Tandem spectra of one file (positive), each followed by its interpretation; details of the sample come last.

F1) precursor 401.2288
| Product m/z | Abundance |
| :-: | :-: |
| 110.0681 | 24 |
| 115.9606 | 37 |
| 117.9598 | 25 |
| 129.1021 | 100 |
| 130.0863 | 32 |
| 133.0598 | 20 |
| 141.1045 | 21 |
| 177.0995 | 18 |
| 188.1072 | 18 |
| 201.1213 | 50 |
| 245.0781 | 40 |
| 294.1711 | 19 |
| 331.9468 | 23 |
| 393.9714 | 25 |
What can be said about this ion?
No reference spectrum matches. No confident formula. Low-mass fragments fit 130.0863 C6H12NO2+. Observed at 178 s.

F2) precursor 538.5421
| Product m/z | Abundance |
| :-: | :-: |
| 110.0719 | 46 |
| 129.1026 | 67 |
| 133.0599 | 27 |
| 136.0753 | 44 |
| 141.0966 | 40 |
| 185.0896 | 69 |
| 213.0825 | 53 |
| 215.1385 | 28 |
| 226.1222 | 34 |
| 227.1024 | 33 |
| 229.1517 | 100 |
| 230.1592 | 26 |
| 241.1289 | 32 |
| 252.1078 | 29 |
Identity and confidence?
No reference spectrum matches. No confident formula. Observed at 216 s.

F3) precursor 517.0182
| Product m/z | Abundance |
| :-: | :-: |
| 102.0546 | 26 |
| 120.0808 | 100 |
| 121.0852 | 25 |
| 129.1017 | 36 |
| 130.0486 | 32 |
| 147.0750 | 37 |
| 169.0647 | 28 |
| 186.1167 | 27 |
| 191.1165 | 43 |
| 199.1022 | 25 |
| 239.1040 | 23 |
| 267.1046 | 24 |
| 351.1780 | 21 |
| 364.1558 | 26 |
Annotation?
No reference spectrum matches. No confident formula. Low-mass fragments fit 147.0750 C5H11N2O3+, 130.0486 C5H8NO3+, 120.0808 C8H10N+, 102.0546 C4H8NO2+. Observed at 196 s.

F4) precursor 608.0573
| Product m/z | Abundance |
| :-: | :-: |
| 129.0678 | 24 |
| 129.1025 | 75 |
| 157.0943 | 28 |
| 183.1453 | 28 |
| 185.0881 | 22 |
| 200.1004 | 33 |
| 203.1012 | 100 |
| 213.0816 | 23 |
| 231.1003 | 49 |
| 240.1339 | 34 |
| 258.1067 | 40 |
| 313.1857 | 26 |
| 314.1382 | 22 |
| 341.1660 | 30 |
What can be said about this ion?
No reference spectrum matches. No confident formula. Observed at 184 s.

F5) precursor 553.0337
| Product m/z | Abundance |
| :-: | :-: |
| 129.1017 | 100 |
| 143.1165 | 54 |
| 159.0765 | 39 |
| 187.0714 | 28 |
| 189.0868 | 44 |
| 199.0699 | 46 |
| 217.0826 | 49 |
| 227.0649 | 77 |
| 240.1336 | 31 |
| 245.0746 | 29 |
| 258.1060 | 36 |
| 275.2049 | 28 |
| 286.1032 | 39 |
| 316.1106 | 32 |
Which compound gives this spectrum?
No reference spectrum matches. No confident formula. Observed at 199 s.

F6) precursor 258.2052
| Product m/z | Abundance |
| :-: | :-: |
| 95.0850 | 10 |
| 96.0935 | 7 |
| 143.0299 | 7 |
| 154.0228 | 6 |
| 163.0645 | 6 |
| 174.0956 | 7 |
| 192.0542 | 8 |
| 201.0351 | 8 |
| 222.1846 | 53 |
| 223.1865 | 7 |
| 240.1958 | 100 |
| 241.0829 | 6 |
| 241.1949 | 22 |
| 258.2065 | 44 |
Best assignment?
Likely formula C14H27NO3 ([M+H]+, ion C14H28NO3+). Observed at 198 s.
Peak formulas, by exact mass: 95.0850 = C7H11+; 222.1846 = C14H24NO+ (2 H2O lost); 240.1958 = C14H26NO2+ (H2O lost); 258.2065 = C14H28NO3+ precursor

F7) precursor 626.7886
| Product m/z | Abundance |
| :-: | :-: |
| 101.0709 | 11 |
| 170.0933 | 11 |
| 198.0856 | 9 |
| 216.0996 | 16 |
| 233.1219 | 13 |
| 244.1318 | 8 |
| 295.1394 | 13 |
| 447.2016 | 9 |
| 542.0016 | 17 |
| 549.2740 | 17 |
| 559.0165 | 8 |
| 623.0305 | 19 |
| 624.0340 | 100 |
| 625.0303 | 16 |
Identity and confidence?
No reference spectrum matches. No confident formula. Low-mass fragments fit 101.0709 C4H9N2O+. Observed at 176 s.

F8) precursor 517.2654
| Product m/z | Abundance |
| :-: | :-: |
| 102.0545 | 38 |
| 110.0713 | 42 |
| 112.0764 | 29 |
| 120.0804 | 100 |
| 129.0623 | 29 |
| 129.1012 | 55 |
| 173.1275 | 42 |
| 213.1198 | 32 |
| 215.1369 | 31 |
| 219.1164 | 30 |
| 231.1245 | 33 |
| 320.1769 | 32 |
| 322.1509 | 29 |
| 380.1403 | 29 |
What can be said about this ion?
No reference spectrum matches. No confident formula. Low-mass fragments fit 120.0804 C8H10N+, 102.0545 C4H8NO2+. Observed at 198 s.

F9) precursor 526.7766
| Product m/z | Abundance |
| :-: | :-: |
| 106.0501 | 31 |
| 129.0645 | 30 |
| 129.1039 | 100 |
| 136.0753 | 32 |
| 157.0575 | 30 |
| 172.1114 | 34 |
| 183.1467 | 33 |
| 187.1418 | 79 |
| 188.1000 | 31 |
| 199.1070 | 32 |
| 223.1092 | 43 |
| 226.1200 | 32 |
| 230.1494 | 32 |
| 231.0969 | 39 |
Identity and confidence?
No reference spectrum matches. No confident formula. Low-mass fragments fit 172.1114 C12H14N+, 106.0501 C3H8NO3+. Observed at 193 s.

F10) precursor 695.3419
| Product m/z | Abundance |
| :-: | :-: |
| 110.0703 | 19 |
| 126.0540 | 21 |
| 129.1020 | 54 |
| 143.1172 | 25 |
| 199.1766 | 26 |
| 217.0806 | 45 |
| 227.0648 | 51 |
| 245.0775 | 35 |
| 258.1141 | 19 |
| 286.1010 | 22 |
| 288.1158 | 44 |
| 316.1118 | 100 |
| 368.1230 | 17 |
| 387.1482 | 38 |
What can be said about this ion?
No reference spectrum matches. No confident formula. Low-mass fragments fit 110.0703 C5H8N3+. Observed at 211 s.

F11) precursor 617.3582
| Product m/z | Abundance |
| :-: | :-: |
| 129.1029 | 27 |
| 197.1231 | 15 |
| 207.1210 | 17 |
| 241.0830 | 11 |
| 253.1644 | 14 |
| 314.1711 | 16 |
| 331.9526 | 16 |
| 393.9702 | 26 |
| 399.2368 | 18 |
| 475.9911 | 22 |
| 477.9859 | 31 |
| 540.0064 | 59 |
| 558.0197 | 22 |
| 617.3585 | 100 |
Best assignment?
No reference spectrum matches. No confident formula. Observed at 192 s.

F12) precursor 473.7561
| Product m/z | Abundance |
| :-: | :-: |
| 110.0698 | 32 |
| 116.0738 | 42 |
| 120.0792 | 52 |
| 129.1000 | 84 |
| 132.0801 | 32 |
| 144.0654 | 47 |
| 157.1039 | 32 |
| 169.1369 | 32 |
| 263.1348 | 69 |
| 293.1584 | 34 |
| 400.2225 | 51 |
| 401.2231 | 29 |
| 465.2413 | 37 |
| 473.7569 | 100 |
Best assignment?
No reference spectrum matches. No confident formula. Low-mass fragments fit 144.0654 C6H10NO3+, 132.0801 C9H10N+. Observed at 214 s.

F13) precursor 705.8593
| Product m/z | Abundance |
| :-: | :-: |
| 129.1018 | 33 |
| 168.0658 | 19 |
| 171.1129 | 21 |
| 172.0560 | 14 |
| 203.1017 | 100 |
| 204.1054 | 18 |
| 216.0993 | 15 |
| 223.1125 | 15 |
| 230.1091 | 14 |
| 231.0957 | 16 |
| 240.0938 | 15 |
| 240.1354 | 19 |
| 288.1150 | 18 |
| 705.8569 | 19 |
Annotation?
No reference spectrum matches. No confident formula. Low-mass fragments fit 168.0658 C8H10NO3+. Observed at 188 s.

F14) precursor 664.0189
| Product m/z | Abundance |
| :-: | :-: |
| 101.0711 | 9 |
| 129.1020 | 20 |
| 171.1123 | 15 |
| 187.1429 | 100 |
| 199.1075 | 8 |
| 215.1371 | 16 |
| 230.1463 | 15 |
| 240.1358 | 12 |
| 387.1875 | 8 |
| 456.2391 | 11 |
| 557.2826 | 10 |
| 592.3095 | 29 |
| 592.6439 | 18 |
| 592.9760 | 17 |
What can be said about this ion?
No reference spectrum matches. No confident formula. Low-mass fragments fit 101.0711 C4H9N2O+. Observed at 190 s.

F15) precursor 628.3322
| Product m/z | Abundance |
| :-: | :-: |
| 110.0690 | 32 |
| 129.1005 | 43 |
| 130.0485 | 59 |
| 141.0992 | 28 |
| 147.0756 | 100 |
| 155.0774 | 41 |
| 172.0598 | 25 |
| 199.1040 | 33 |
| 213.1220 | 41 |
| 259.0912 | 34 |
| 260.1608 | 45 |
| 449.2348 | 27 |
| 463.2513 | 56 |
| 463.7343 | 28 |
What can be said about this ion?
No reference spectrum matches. No confident formula. Low-mass fragments fit 147.0756 C5H11N2O3+. Observed at 188 s.

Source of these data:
Organism or sample type: Mus musculus
Mass spectrometer: maXis
Preparation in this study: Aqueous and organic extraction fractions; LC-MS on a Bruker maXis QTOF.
Sample metadata: extract: aqueous
Project: Mouse dataset
